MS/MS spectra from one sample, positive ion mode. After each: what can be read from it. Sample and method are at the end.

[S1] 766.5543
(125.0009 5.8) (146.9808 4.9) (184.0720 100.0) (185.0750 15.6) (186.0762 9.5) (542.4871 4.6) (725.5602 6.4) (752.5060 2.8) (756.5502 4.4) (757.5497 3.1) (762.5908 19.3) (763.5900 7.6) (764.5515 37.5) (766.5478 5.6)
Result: Likely formula C40H80NO10P ([M+H]+, ion C40H81NO10P+). Likely class: Glycerophospholipids. This scan alone may not settle the call. Estimated probability 0.83. Observed at 15.8 min.

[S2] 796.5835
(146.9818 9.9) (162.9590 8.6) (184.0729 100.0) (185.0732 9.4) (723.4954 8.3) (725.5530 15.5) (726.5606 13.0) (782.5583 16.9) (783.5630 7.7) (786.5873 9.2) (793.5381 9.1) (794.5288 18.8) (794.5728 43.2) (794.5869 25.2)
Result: Ion formula probably C45H83NO8P+. Observed at 15.7 min.

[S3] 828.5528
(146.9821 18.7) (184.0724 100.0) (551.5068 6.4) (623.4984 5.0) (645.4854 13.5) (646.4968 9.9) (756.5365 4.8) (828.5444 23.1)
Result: Ion formula probably C46H80NNaO8P+. Likely class: Glycerophospholipids. Estimated probability 0.89. Observed at 15.7 min.

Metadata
Organism or sample type: Homo sapiens
Instrument: maXis
Clinical group: cystic fibrosis
Extract: ethyl acetate:methanol:water 2:2:1
Material: lung tissue
Data set: Cystic Fibrosis Human lung tissue
